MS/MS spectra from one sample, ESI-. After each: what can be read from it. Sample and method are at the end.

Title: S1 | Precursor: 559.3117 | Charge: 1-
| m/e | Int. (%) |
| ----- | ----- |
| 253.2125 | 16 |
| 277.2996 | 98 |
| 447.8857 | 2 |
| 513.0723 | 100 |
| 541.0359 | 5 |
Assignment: Ion formula probably C28H47O11-. Some main peaks are unassigned, so the spectrum may be mixed. Retention 4814 s. Collision energy 35.

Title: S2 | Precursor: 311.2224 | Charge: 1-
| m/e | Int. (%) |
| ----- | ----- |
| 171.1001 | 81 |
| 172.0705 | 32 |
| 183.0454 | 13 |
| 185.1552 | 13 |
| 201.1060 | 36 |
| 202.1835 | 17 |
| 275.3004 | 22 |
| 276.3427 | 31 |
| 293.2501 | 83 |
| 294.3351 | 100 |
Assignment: Ion formula probably C18H31O4-. Some main peaks are unassigned, so the spectrum may be mixed. Retention 4816 s. Collision energy 35.

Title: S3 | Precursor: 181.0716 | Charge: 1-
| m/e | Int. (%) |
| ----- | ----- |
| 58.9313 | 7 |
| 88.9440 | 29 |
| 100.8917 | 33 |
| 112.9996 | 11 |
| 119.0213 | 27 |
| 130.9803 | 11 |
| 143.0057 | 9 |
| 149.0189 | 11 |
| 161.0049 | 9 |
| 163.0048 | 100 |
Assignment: Ion formula probably C6H13O6-. This scan alone may not settle the call. Some main peaks are unassigned, so the spectrum may be mixed. Retention 4825 s. Collision energy 35.

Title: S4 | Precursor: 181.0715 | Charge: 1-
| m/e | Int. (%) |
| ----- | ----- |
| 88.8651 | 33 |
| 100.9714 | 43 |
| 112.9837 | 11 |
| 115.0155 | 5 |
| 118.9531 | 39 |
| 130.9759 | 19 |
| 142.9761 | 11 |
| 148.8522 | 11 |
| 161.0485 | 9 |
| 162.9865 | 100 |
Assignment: Ion formula probably C6H13O6-. Some main peaks are unassigned, so the spectrum may be mixed. The spectrum may be mixed. Retention 4827 s. Collision energy 35.

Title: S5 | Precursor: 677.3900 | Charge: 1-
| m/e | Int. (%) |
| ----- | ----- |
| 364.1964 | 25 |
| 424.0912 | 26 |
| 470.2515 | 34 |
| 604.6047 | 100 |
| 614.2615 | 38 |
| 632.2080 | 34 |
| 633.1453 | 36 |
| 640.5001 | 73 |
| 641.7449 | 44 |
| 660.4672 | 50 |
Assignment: Ion formula probably C37H57O11-. Some main peaks are unassigned, so the spectrum may be mixed. Retention 4828 s. Collision energy 35.

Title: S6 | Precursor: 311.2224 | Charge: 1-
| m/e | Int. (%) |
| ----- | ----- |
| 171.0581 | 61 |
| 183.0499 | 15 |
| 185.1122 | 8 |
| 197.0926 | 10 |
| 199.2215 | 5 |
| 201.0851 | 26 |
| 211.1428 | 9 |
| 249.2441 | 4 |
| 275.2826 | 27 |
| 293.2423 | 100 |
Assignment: Ion formula probably C18H31O4-. Some main peaks are unassigned, so the spectrum may be mixed. Retention 4830 s. Collision energy 35.

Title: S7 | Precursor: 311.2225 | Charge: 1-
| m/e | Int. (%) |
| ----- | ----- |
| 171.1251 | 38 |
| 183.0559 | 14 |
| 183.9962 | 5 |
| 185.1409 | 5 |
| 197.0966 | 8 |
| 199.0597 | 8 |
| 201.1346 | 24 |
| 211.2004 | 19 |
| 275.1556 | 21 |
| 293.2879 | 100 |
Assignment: Ion formula probably C18H31O4-. Some main peaks are unassigned, so the spectrum may be mixed. Retention 4833 s. Collision energy 35.

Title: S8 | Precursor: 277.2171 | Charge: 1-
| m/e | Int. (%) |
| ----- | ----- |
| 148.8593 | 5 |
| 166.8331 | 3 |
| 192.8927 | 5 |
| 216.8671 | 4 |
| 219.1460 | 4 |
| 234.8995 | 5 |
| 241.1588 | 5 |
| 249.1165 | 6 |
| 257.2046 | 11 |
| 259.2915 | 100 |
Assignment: Ion formula probably C18H29O2-. Some main peaks are unassigned, so the spectrum may be mixed. Retention 4836 s. Collision energy 35.

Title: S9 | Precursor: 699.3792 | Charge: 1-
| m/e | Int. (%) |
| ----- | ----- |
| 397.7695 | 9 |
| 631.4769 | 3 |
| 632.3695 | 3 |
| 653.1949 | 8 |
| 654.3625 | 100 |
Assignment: Tentative formulas, best first: C43H50F3N2O3-, score 0.81. Retention 4843 s. Collision energy 35.

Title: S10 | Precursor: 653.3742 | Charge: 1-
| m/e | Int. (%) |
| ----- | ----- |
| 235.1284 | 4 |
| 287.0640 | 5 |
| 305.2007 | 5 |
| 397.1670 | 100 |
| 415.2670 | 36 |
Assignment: Tentative formulas, best first: C42H51F2N2S-, score 0.19. Retention 4843 s. Collision energy 35.

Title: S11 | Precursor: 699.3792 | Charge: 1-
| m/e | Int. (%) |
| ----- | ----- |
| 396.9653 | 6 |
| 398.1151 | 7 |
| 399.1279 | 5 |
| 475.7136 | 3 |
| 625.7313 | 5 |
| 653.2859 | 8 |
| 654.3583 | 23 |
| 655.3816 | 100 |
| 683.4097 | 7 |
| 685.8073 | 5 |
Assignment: Mass differences fit CH3NO to 654.3583. Tentative formulas, best first: C45H51N2O5-, score 0.14. Retention 4847 s. Collision energy 35.

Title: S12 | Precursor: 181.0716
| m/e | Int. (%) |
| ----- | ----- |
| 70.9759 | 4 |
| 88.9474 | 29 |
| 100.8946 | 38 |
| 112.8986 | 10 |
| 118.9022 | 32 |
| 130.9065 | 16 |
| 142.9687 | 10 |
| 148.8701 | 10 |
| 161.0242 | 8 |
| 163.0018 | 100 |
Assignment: Ion formula probably C6H13O6-. Some main peaks are unassigned, so the spectrum may be mixed. Retention 4848 s. Collision energy 35.

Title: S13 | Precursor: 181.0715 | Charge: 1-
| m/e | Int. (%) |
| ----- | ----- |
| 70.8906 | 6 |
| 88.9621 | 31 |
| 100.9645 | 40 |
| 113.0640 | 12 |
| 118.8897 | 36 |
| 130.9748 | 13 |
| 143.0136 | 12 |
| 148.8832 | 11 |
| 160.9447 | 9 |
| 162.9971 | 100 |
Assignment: Ion formula probably C6H13O6-. This scan alone may not settle the call. Some main peaks are unassigned, so the spectrum may be mixed. Retention 4850 s. Collision energy 35.

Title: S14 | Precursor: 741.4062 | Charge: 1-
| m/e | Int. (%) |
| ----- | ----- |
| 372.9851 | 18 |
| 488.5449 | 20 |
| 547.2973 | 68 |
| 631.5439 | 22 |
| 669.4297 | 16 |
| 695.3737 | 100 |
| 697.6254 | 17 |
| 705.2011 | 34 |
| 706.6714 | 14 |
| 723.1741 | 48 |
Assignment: Ion formula probably C38H61O14-. Some main peaks are unassigned, so the spectrum may be mixed. Retention 4855 s. Collision energy 35.

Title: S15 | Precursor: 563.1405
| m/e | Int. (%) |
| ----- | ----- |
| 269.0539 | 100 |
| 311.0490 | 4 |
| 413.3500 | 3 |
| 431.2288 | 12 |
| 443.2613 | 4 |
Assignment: Ion formula probably C26H27O14-. This scan alone may not settle the call. The spectrum may be mixed. Retention 4855 s. Collision energy 35.

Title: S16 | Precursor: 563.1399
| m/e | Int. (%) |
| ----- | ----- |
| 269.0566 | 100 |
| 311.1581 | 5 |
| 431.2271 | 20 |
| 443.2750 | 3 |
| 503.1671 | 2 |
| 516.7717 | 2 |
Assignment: Ion formula probably C26H27O14-. This scan alone may not settle the call. Some main peaks are unassigned, so the spectrum may be mixed. The spectrum may be mixed. Retention 4858 s. Collision energy 35.

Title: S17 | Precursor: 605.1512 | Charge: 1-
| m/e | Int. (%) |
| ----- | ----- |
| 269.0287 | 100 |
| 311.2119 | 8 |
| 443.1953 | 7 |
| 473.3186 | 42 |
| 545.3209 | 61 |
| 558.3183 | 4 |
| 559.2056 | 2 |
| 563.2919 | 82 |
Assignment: Ion formula probably C28H29O15-. This scan alone may not settle the call. Some main peaks are unassigned, so the spectrum may be mixed. Retention 4864 s. Collision energy 35.

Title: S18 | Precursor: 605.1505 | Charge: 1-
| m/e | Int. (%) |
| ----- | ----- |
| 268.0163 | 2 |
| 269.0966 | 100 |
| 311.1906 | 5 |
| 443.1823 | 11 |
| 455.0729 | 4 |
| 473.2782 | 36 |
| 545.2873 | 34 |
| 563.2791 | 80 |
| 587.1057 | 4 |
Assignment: Ion formula probably C28H29O15-. This scan alone may not settle the call. Some main peaks are unassigned, so the spectrum may be mixed. Retention 4867 s. Collision energy 35.

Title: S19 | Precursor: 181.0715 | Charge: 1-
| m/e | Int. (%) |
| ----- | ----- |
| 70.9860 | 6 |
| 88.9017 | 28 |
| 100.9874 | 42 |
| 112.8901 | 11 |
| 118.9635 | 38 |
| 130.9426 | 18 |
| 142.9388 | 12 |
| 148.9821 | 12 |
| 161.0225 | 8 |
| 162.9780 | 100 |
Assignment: Ion formula probably C6H13O6-. Some main peaks are unassigned, so the spectrum may be mixed. Retention 4873 s. Collision energy 35.

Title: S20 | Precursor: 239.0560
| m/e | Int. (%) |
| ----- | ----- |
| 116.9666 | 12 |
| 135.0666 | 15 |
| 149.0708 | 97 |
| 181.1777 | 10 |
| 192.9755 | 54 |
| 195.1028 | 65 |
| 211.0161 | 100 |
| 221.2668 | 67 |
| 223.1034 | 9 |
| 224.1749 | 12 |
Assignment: Ion formula probably C11H11O6-. Some main peaks are unassigned, so the spectrum may be mixed. Retention 4877 s. Collision energy 35.

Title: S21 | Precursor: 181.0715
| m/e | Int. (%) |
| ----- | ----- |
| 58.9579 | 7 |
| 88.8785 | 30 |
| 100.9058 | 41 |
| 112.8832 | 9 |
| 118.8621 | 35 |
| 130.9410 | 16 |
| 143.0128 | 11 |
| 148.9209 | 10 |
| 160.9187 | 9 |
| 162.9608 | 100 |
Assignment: Ion formula probably C6H13O6-. This scan alone may not settle the call. Some main peaks are unassigned, so the spectrum may be mixed. Retention 4878 s. Collision energy 35.

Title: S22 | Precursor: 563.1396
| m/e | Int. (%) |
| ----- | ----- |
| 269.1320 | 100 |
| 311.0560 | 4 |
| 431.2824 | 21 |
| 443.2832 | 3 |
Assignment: Composition C26H27O14-; not identified further. This scan alone may not settle the call. The spectrum may be mixed. Retention 4881 s. Collision energy 35.

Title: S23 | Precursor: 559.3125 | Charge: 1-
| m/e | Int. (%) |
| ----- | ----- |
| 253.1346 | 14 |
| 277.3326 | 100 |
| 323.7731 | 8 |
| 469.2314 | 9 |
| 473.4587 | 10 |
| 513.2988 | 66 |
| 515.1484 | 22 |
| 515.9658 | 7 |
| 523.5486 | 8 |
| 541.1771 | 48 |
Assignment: Ion formula probably C28H47O11-. This scan alone may not settle the call. Some main peaks are unassigned, so the spectrum may be mixed. Retention 4886 s. Collision energy 35.

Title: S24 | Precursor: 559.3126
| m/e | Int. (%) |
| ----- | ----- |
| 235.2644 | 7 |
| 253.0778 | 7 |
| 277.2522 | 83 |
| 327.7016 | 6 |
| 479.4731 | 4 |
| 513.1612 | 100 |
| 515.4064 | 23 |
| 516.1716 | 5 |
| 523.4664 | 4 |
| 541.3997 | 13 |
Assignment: Ion formula probably C28H47O11-. This scan alone may not settle the call. Some main peaks are unassigned, so the spectrum may be mixed. Retention 4888 s. Collision energy 35.

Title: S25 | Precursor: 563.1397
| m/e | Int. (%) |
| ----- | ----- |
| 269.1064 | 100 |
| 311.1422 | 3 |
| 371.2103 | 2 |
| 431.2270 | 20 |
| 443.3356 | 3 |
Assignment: Composition C26H27O14-; not identified further. This scan alone may not settle the call. Some main peaks are unassigned, so the spectrum may be mixed. The spectrum may be mixed. Retention 4889 s. Collision energy 35.

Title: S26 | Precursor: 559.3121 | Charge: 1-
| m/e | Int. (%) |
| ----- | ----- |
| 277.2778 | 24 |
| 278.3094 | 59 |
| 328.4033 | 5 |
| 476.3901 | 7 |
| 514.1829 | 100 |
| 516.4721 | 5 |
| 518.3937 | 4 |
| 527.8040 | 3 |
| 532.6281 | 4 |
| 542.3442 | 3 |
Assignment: Ion formula probably C28H47O11-. This scan alone may not settle the call. Some main peaks are unassigned, so the spectrum may be mixed. Retention 4892 s. Collision energy 35.

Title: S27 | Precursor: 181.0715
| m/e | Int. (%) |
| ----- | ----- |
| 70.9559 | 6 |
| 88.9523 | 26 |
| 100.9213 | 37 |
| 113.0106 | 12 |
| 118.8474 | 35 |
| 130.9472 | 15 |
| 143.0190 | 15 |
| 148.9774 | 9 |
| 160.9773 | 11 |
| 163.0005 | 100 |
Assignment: Ion formula probably C6H13O6-. Some main peaks are unassigned, so the spectrum may be mixed. The spectrum may be mixed. Retention 4904 s. Collision energy 35.

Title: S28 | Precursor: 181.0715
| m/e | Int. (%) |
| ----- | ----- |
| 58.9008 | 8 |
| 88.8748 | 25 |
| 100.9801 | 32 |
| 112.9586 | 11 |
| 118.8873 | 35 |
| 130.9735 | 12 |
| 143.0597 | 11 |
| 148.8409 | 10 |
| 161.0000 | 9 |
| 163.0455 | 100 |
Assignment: Ion formula probably C6H13O6-. This scan alone may not settle the call. Some main peaks are unassigned, so the spectrum may be mixed. Retention 4906 s. Collision energy 35.

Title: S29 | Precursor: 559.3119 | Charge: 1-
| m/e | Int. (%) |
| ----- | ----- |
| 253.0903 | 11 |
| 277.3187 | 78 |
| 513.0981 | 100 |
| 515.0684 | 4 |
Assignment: Ion formula probably C28H47O11-. Some main peaks are unassigned, so the spectrum may be mixed. Retention 4913 s. Collision energy 35.

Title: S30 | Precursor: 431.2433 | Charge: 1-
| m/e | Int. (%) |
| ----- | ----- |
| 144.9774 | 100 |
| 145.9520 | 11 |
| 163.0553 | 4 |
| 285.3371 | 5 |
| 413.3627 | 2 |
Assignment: Tentative formulas, best first: C25H35O6-, score 0.73. Top candidate: [M-H]- of C25H36O6. Retention 4927 s. Collision energy 35.

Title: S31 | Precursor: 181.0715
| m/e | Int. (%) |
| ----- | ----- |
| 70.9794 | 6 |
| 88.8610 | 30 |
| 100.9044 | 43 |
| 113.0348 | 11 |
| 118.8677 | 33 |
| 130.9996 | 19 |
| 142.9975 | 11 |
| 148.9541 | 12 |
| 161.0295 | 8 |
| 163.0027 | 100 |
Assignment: Ion formula probably C6H13O6-. Some main peaks are unassigned, so the spectrum may be mixed. The spectrum may be mixed. Retention 4929 s. Collision energy 35.

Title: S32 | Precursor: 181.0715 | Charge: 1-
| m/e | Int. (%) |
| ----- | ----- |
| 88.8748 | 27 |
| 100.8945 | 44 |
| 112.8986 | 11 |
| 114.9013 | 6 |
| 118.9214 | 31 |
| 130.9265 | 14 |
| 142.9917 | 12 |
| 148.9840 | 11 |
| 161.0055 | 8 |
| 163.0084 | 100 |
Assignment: Ion formula probably C6H13O6-. Some main peaks are unassigned, so the spectrum may be mixed. Retention 4932 s. Collision energy 35.

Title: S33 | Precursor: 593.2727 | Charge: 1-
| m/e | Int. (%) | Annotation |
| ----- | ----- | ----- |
| 223.0633 | 32 |  |
| 241.0572 | 66 | C7H13O9- |
| 258.9109 | 4 |  |
| 284.2631 | 5 |  |
| 299.1709 | 26 | C12H27O8- |
| 315.0660 | 100 | C20H11O4- |
| 333.1926 | 12 | C16H29O7- |
| 473.2327 | 4 |  |
| 557.3075 | 3 |  |
| 575.2936 | 5 |  |
Assignment: Tentatively the lipid LPI 18:3 (C27H47O12P, [M-H]-). This scan alone may not settle the call. Retention 4954 s. Collision energy 35.

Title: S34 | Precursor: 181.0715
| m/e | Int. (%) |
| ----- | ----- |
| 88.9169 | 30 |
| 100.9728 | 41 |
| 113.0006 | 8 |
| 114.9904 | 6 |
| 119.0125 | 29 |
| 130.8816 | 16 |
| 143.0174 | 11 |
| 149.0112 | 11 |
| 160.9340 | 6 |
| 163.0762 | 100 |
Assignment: Ion formula probably C6H13O6-. Some main peaks are unassigned, so the spectrum may be mixed. The spectrum may be mixed. Retention 4954 s. Collision energy 35.

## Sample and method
Listed for the study as a whole: Petroselinum crispum, blank sample
MS platform: LTQ-FT (Thermo Fisher Scientific)
Sample: organism: Petroselinum crispum; cultivar: Paramount; treatment: cultivation shelf grown, 15N labeled; tissue: shoot
Title: LC-MS analysis of parsley
